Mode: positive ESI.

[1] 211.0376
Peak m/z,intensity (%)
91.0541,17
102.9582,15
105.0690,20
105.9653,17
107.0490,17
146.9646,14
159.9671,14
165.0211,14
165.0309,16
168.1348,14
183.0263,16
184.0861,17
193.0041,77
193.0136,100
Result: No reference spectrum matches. Formula: undetermined. Neutral losses: CH2O2 to 165.0309. Retention time: 751 s.
